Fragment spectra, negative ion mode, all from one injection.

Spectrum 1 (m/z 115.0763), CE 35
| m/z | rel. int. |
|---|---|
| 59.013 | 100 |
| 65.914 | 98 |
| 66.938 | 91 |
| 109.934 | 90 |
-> Best ion formula, uncertain: C6H11O2-. Much of the strong signal is not assigned to this ion. The spectrum may be mixed. Retention time: 410 s.

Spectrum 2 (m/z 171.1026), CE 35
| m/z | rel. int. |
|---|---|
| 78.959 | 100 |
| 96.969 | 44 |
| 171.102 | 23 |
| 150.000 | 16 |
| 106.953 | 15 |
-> Best ion formula, uncertain: C9H15O3-. This scan alone may not settle the call. Much of the strong signal is not assigned to this ion. The spectrum may be mixed. Retention time: 412 s.

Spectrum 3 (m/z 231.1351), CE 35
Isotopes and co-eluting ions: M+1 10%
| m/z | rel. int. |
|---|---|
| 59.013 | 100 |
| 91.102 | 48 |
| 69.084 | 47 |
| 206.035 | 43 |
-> The ion is C10H19N2O4-. Much of the strong signal is not assigned to this ion. Retention time: 414 s.

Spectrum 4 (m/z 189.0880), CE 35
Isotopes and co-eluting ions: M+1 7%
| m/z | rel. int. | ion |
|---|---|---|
| 128.071 | 100 | C6H10NO2- (CH3NO2 lost) |
| 189.088 | 97 | C7H13N2O4- (precursor) |
| 59.013 | 51 | C2H3O2- |
| 111.045 | 32 | C6H7O2- (CH6N2O2 lost) |
| 66.934 | 31 |  |
-> [M-H]- of C7H14N2O4; a weak lead is 2,6-diaminopimelic acid, NC(CCCC(N)C(=O)O)C(=O)O or something close to it. Likely class: Carboxylic acids and derivatives. Confidence 0.64. Retention time: 415 s.
Ranked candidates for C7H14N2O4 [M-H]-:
  42% 2,6-diaminopimelic acid, NC(CCCC(N)C(=O)O)C(=O)O
  58% none of these

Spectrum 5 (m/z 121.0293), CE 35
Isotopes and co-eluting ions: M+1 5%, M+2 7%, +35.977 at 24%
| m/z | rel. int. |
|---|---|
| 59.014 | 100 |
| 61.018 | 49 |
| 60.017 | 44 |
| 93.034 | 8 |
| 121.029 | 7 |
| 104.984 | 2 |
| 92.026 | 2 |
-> Ion C7H5O2-, likely [M-H]- of C7H6O2; structure open. Retention time: 424 s.

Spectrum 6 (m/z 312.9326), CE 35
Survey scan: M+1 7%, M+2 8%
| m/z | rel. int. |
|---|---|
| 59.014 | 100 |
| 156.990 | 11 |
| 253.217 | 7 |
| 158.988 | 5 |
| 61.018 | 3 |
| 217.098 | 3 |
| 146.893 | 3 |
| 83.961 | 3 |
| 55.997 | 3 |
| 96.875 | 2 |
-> Ranked ion formulas (unconfirmed): C7H5O10S2- 0.20. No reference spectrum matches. Retention time: 426 s.

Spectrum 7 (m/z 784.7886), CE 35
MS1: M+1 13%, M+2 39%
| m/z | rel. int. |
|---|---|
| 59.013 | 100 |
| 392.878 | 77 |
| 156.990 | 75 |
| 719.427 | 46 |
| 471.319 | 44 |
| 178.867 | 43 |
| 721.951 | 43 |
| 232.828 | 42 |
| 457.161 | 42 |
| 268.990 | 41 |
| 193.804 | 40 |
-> Reads as salt cluster ion (C9H13O24S2Na6K2-). This scan alone may not settle the call. Confidence 0.79. Retention time: 430 s.

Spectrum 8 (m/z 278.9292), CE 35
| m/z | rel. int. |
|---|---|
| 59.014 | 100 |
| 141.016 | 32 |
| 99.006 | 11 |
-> Reads as salt cluster ion (C4H6O8ClNaK-). Confidence 0.97. The spectrum may be mixed. Retention time: 433 s.

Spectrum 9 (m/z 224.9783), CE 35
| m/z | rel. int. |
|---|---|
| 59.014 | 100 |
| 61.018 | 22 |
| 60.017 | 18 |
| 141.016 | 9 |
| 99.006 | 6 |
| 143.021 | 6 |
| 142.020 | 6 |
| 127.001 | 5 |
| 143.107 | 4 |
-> Reads as salt cluster ion (C5H7O6NaK-). Confidence 0.97. The spectrum may be mixed. Retention time: 434 s.

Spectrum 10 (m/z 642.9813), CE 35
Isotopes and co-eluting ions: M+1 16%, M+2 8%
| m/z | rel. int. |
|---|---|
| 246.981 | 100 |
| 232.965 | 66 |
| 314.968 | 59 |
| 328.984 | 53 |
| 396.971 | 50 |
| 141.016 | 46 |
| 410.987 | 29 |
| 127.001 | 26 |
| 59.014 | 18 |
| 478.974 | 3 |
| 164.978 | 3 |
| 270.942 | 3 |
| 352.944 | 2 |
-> Reads as inorganic or metal-containing ion. Confidence 0.80. Retention time: 442 s.

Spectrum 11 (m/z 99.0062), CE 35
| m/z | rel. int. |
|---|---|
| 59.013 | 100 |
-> Reads as salt cluster ion (C2H4O3Na-). This scan alone may not settle the call. Confidence 0.95. Retention time: 449 s.

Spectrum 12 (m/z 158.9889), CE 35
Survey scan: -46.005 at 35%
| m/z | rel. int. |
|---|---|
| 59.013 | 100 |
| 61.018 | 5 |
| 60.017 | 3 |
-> Ranked ion formulas (unconfirmed): C3H8ClO3S- 0.11. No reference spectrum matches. Retention time: 457 s.

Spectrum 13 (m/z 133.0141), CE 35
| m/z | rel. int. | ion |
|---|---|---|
| 59.013 | 100 | C2H3O2- (C2H2O3 lost) |
| 115.003 | 96 | C4H3O4- (H2O lost) |
| 71.013 | 87 | C3H3O2- (CH2O3 lost) |
| 71.715 | 22 |  |
-> The ion is C4H5O5-. Confidence 1.00. The spectrum may be mixed. Retention time: 472 s.

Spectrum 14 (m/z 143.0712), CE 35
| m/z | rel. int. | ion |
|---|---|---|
| 59.014 | 100 | C2H3O2- (C5H8O lost) |
| 61.018 | 6 |  |
| 99.006 | 3 |  |
| 80.916 | 2 |  |
-> Ion C7H11O3-, likely [M-H]- of C7H12O3; structure open. Confidence 0.77. The spectrum may be mixed. Retention time: 472 s.

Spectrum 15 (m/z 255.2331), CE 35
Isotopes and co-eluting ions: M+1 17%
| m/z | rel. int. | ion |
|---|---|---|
| 255.233 | 100 | C16H31O2- (precursor) |
| 59.014 | 90 | C2H3O2- |
| 116.972 | 5 |  |
| 156.990 | 4 |  |
| 225.071 | 3 |  |
| 88.125 | 3 |  |
| 115.928 | 3 |  |
| 133.888 | 3 |  |
| 79.928 | 3 |  |
-> Ion C16H31O2-, likely [M-H]- of C16H32O2; structure open. This scan alone may not settle the call. Confidence 0.77. Retention time: 473 s.
Ranked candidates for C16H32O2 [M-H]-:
  11% Tetradecyl acetate, CCCCCCCCCCCCCCOC(C)=O
  89% none of these

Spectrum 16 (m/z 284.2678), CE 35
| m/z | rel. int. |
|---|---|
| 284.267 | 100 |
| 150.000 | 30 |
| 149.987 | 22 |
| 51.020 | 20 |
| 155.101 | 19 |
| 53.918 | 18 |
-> Best ion formula, uncertain: C18H35O2-. The selected precursor is its M+1 isotope peak. Retention time: 487 s.

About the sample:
Sample origin: Vibrio cholerae
Acquired on: Thermo Fusion Orbitrap
Run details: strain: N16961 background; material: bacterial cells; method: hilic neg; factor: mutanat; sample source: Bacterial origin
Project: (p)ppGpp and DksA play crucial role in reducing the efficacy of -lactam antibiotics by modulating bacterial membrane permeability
